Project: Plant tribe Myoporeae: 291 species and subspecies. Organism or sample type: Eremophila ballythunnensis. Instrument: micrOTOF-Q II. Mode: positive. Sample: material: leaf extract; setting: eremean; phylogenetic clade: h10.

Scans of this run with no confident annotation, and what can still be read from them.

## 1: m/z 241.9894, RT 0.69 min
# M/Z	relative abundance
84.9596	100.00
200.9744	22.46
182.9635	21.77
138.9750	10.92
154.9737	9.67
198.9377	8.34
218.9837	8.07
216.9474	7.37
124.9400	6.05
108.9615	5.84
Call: Reads as inorganic or metal-containing ion. Estimated probability 0.80.

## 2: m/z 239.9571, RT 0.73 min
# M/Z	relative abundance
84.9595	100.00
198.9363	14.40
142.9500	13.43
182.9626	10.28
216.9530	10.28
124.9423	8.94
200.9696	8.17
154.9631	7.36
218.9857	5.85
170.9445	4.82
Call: Reads as inorganic or metal-containing ion. Estimated probability 0.80.

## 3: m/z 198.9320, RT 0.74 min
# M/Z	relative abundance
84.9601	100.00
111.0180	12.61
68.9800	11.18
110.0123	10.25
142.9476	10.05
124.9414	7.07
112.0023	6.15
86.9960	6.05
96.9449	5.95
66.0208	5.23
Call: Reads as inorganic or metal-containing ion. Estimated probability 0.80.

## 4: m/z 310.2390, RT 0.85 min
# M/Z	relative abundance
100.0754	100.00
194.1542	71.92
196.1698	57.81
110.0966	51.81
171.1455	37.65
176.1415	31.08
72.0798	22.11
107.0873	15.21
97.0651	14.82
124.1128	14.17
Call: Tentative composition C18H32NO3+. Estimated probability 0.74.
Peaks:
196.1698 C12H22NO+
194.1542 C12H20NO+
176.1415 C12H18N+
124.1128 C8H14N+
110.0966 C7H12N+
107.0873 C8H11+
100.0754 C5H10NO+
97.0651 C6H9O+
72.0798 C4H10N+

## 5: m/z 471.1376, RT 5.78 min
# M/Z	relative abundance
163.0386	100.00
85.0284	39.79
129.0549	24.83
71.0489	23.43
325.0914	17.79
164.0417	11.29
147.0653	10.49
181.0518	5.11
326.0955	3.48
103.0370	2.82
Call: Reads as metal adduct ion. Estimated probability 0.58.

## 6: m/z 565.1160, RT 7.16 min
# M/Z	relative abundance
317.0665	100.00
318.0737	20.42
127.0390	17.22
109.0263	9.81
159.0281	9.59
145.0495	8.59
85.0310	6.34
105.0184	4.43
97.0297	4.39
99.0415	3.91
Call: [M+H]+ of C25H24O15; probably Isorhamnetin 3-(6''-malonylglucoside), COc1cc(-c2oc3cc(O)cc(O)c3c(=O)c2OC2OC(COC(=O)CC(=O)O)C(O)C(O)C2O)ccc1O or a near isomer. This scan alone may not settle the call. Estimated probability 0.86.
Structure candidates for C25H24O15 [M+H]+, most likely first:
Isorhamnetin 3-(6''-malonylglucoside), COc1cc(-c2oc3cc(O)cc(O)c3c(=O)c2OC2OC(COC(=O)CC(=O)O)C(O)C(O)C2O)ccc1O: 0.44
not listed: 0.56
Peaks:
317.0665 C16H13O7+
159.0281 C6H7O5+
145.0495 C6H9O4+
127.0390 C6H7O3+
105.0184 C3H5O4+
97.0297 C5H5O2+

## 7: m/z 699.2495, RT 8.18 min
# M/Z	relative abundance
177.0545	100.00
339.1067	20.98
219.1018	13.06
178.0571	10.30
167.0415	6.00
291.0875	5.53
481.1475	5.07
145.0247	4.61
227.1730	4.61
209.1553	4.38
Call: Tentative composition C32H43O17+. Estimated probability 0.78.
Peaks:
339.1067 C16H19O8+
291.0875 C15H15O6+
219.1018 C13H15O3+
209.1553 C13H21O2+
177.0545 C10H9O3+

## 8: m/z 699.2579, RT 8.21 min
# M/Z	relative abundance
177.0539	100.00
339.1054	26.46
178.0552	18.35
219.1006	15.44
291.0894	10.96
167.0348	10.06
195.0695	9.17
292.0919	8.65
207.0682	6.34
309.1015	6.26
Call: [M+H]+ of C36H42O14; a weak lead is COc1cc(C=CC(=O)OCC2OC(Oc3ccc(CC4COC(c5ccc(O)c(OC)c5)C4CO)cc3OC)C(O)C(O)C2O)ccc1O or something close to it. Class: Lignan glycosides. Estimated probability 0.52.
Structure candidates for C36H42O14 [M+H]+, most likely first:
COc1cc(C=CC(=O)OCC2OC(OCC3C(Cc4ccc(O)c(OC)c4)COC3c3ccc(O)c(OC)c3)C(O)C(O)C2O)ccc1O: 0.10
COc1cc(C=CC(=O)OCC2OC(OCC3C(CO)Cc4cc(OC)c(O)cc4C3c3ccc(O)c(OC)c3)C(O)C(O)C2O)ccc1O (in silico): 0.07
COc1cc(C=CC(=O)OCC2OC(Oc3ccc(CC4COC(c5ccc(O)c(OC)c5)C4CO)cc3OC)C(O)C(O)C2O)ccc1O: 0.05
not listed: 0.78
Peaks:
339.1054 C16H19O8+
219.1006 C13H15O3+
177.0539 C10H9O3+
167.0348 C8H7O4+

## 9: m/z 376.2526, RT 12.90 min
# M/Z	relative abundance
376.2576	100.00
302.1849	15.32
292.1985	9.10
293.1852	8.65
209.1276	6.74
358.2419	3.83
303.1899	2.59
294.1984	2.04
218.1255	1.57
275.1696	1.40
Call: Tentative composition C21H34N3O3+. Estimated probability 0.63.
Structure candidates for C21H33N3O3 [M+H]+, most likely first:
CC(C)(C)C(=O)Nc1cc(NC(=O)C(C)(C)C)cc(NC(=O)C(C)(C)C)c1: 0.43
CC(C)CC(=O)Nc1cc(NC(=O)C(C)(C)C)cc(NC(=O)C(C)(C)C)c1: 0.04
not listed: 0.53
Peaks:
376.2576 C21H34N3O3+ precursor
302.1849 C17H24N3O2+ (C4H10O lost)
294.1984 C19H24N3+ (C2H10O3 lost)
293.1852 C16H25N2O3+ (C5H9N lost)
292.1985 C16H26N3O2+ (C5H8O lost)
209.1276 C11H17N2O2+

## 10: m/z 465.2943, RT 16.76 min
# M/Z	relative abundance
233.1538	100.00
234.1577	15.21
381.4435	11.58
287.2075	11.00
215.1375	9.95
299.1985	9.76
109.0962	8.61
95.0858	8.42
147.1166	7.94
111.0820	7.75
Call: Tentative composition C25H41N2O6+. This scan alone may not settle the call. Estimated probability 0.74.
Peaks:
233.1538 C15H21O2+
215.1375 C10H19N2O3+
147.1166 C11H15+
111.0820 C7H11O+
95.0858 C7H11+
